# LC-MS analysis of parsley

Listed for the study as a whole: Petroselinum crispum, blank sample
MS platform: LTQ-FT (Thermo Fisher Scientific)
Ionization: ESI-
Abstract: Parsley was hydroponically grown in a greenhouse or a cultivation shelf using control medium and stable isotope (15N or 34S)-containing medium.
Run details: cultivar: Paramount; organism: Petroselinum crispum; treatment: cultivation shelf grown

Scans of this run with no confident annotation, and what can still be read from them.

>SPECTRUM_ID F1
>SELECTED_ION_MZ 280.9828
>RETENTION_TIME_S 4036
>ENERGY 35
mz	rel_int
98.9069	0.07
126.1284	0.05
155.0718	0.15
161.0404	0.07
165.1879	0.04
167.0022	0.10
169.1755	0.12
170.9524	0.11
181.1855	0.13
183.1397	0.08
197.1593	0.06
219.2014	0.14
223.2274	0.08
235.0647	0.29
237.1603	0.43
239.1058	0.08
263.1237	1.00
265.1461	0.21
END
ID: No confident match or formula.

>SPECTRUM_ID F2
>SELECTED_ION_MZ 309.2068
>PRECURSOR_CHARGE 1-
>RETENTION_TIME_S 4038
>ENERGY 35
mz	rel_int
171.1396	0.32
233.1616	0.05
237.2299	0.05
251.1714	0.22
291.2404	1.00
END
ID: The ion is C18H29O4-. A better scan would help confirm this. Much of the strong signal is not assigned to this ion.

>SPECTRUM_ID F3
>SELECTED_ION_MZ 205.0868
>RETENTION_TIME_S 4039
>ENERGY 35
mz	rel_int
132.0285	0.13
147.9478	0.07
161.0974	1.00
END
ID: C12H13O3-; most likely C12H14O3 as [M-H]-. No structure assigned. (p = 0.86) The spectrum may be mixed.
Peak assignments: m/z 161.0974 C11H13O-

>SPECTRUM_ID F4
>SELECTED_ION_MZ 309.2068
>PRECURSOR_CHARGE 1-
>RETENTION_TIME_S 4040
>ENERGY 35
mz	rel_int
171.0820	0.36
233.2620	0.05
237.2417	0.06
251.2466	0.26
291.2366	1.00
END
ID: The ion is C18H29O4-. A better scan would help confirm this. Much of the strong signal is not assigned to this ion.

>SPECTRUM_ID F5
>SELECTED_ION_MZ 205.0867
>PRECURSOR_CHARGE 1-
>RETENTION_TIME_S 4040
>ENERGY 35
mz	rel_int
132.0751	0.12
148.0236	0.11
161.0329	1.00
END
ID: Ion formula probably C12H13O3-. A better scan would help confirm this. Much of the strong signal is not assigned to this ion.

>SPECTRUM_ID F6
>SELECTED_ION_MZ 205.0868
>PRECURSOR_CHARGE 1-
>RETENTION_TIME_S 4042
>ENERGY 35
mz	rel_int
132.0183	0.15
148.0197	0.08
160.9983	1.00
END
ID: Ion formula probably C12H13O3-. A better scan would help confirm this. Much of the strong signal is not assigned to this ion.

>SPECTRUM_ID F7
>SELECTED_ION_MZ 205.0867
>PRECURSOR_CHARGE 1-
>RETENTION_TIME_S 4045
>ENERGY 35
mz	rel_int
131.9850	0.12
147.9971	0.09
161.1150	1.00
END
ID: Ion formula probably C12H13O3-. A better scan would help confirm this. Much of the strong signal is not assigned to this ion.

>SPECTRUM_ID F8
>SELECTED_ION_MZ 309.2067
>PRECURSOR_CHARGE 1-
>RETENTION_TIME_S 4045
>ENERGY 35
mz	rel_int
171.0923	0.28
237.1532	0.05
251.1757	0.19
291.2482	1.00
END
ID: The ion is C18H29O4-. A better scan would help confirm this. Much of the strong signal is not assigned to this ion.

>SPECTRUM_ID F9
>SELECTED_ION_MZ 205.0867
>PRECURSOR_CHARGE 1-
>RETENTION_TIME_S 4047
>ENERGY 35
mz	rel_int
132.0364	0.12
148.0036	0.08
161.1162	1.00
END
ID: Ion formula probably C12H13O3-. A better scan would help confirm this. Much of the strong signal is not assigned to this ion.

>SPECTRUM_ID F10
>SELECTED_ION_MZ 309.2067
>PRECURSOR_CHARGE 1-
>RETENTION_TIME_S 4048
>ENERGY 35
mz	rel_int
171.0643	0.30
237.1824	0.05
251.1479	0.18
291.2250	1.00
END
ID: The ion is C18H29O4-. A better scan would help confirm this. Much of the strong signal is not assigned to this ion.

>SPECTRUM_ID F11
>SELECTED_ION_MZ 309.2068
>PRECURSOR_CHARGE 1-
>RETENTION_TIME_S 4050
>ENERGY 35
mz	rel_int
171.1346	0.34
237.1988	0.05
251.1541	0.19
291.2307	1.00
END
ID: The ion is C18H29O4-. A better scan would help confirm this. Much of the strong signal is not assigned to this ion.

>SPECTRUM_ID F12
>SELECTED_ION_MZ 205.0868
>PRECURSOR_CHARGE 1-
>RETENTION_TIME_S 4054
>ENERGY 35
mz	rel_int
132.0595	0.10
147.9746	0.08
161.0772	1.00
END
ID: Ion formula probably C12H13O3-. Much of the strong signal is not assigned to this ion.

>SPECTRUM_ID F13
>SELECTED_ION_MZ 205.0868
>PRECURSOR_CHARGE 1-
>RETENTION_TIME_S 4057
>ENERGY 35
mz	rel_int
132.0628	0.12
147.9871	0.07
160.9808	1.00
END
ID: Ion formula probably C12H13O3-. Much of the strong signal is not assigned to this ion.

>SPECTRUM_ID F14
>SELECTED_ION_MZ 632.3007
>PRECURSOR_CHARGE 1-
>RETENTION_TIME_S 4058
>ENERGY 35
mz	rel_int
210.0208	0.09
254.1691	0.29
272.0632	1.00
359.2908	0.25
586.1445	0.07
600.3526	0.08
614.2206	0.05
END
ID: Formula candidates: C32H46N3O8S- 0.11.

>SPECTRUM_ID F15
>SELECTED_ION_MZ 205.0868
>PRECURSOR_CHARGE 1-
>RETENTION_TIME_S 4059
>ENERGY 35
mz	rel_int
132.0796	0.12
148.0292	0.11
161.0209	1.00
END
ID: Ion formula probably C12H13O3-. Much of the strong signal is not assigned to this ion.

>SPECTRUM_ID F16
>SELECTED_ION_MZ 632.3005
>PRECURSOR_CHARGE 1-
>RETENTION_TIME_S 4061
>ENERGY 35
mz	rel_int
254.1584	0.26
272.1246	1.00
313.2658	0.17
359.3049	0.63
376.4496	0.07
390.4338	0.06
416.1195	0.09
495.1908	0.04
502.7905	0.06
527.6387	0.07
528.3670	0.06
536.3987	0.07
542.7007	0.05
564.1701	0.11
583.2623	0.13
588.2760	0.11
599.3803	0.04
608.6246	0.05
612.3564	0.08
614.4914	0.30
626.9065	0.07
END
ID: Formula candidates: C32H46N3O8S- 0.09.

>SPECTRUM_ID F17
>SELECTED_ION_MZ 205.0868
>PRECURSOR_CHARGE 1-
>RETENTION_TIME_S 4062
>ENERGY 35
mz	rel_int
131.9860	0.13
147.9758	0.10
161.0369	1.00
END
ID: Ion formula probably C12H13O3-. A better scan would help confirm this. Much of the strong signal is not assigned to this ion.

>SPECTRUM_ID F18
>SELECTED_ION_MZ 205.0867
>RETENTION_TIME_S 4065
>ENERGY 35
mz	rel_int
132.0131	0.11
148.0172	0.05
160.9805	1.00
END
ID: Ion formula probably C12H13O3-. Much of the strong signal is not assigned to this ion.

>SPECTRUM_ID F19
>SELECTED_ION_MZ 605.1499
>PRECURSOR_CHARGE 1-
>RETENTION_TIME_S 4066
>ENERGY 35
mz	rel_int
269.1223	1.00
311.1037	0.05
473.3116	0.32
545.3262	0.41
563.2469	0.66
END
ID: Ion formula probably C28H29O15-. A better scan would help confirm this. Much of the strong signal is not assigned to this ion.

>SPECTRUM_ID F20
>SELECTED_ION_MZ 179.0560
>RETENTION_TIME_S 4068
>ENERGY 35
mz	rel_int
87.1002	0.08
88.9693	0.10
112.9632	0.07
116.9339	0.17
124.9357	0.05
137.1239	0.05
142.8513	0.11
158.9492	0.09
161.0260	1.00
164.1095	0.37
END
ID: Ion formula probably C6H11O6-. Much of the strong signal is not assigned to this ion.

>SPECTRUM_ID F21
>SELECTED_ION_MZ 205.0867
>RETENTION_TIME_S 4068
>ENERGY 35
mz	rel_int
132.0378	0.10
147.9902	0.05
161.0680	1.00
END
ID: Ion formula probably C12H13O3-. Much of the strong signal is not assigned to this ion.

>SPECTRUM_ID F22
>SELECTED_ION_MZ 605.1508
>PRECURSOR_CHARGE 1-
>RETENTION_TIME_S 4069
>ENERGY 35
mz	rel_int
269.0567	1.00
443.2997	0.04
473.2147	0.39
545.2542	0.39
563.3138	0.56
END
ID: Ion formula probably C28H29O15-. A better scan would help confirm this. Much of the strong signal is not assigned to this ion.
